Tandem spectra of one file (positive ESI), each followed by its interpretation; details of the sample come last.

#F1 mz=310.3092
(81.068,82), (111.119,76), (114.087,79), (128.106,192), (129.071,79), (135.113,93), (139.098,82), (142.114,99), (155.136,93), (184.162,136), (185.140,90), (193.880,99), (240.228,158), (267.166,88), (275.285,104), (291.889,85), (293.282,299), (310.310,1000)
Ion formula probably C20H40NO+. RT 466 s.

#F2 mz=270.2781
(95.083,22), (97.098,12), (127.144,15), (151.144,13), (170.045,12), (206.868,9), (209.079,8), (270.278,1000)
Composition C17H36NO+; not identified further. A better scan would help confirm this. RT 455 s.

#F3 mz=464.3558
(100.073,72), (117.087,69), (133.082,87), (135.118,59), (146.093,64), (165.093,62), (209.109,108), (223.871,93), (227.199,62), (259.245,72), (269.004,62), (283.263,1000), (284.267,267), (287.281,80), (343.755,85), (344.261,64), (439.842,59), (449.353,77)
Ion formula probably C24H50NO7+. A better scan would help confirm this. Estimated probability 0.69. RT 451 s.
Peak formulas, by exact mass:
283.263 C18H35O2+

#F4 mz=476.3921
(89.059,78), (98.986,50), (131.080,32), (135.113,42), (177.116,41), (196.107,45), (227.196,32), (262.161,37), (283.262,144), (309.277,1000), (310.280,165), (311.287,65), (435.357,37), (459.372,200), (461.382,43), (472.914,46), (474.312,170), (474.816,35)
Composition C26H54NO6+; not identified further. Some main peaks are unassigned, so the spectrum may be mixed. RT 463 s.

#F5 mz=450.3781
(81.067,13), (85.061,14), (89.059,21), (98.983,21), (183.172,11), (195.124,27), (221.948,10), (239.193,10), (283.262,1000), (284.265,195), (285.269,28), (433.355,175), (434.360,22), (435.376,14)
Composition C24H52NO6+; not identified further. Some main peaks are unassigned, so the spectrum may be mixed. RT 456 s.

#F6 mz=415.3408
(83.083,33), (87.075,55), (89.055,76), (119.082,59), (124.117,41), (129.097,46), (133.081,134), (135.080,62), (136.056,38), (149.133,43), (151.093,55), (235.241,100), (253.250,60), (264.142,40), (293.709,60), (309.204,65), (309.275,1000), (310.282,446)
Composition C24H47O5+; not identified further. A better scan would help confirm this. Some main peaks are unassigned, so the spectrum may be mixed. RT 464 s.

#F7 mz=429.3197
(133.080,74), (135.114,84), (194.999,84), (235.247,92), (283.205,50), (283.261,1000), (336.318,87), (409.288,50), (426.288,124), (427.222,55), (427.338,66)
Ion formula probably C24H45O6+. A better scan would help confirm this. Estimated probability 0.80. RT 453 s.
Peak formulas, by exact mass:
283.261 C18H35O2+

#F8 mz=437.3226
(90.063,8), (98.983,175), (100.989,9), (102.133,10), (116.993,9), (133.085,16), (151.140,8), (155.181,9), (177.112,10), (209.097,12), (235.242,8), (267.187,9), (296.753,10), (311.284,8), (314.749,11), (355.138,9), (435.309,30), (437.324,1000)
Ion formula probably C24H46NaO5+. This ion alone may not settle the call. RT 463 s.

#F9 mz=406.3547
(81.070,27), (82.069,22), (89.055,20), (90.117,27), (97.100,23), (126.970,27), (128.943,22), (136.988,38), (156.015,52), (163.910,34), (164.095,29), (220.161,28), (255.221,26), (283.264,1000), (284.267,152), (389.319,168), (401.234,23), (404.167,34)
Ion formula probably C22H48NO5+. A better scan would help confirm this. Some main peaks are unassigned, so the spectrum may be mixed. RT 457 s.

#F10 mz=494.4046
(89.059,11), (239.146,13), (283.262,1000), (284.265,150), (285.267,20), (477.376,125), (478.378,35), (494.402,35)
Composition C26H56NO7+; not identified further. Some main peaks are unassigned, so the spectrum may be mixed. RT 452 s.

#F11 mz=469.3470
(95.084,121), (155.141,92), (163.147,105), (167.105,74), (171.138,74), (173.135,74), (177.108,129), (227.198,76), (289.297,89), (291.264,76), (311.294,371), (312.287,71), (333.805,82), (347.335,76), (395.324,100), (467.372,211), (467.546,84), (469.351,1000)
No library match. No confident formula. By mass alone: 171.138 C10H19O2+, 163.147 C12H19+. RT 472 s.

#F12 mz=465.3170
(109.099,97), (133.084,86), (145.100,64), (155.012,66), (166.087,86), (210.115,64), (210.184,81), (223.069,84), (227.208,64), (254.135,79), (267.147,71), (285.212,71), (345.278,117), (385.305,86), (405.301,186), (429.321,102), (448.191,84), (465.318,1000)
Ion formula probably C25H46NaO6+. A better scan would help confirm this. RT 461 s.

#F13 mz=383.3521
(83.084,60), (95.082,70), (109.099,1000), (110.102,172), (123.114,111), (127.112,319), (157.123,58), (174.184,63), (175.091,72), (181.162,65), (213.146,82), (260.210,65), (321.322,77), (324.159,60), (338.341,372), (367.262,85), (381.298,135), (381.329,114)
Composition C24H47O3+; not identified further. A better scan would help confirm this. Some main peaks are unassigned, so the spectrum may be mixed. RT 468 s.

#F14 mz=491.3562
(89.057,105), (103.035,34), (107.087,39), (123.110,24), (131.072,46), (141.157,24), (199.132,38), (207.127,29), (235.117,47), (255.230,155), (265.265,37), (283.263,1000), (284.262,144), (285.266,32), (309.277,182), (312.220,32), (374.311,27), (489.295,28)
Tentatively CCCCCCCCCCCCCCCC(=O)OCCOCCOCCOCCOCC(=O)O or a related isomer (C26H50O8, [M+H]+). A better scan would help confirm this. Estimated probability 0.67. RT 447 s.
Ranked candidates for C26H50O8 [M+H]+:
CCCCCCCCCCCCCCCC(=O)OCCOCCOCCOCCOCC(=O)O, p=67%
none of these, p=33%
Peak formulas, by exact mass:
309.277 C20H37O2+
283.263 C18H35O2+
255.230 C16H31O2+
235.117 C10H19O6+

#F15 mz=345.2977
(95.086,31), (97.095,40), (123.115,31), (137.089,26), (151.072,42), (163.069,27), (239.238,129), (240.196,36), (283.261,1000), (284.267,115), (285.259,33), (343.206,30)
Tentatively 2-(2-hydroxyethoxy)ethyl hexadecanoate, CCCCCCCCCCCCCCCC(=O)OCCOCCO or a related isomer (C20H40O4, [M+H]+). Class: Fatty Acyls. A better scan would help confirm this. Estimated probability 0.56. RT 458 s.
Ranked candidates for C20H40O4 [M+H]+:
2-(2-hydroxyethoxy)ethyl hexadecanoate, CCCCCCCCCCCCCCCC(=O)OCCOCCO, p=56%
none of these, p=44%
Peak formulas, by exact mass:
283.261 C18H35O2+ (C2H6O2 lost)
239.238 C16H31O+

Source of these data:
Source: Homo sapiens
MS platform: maXis
Study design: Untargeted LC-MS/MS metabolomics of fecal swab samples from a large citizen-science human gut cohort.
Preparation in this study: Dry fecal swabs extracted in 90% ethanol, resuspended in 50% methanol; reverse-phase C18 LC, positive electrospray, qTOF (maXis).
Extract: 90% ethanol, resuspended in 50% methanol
Material: feces
Clinical group: unhealthy (not otherwise specified)
Dataset: AmericanGut3K dataset
Keywords: Fecal
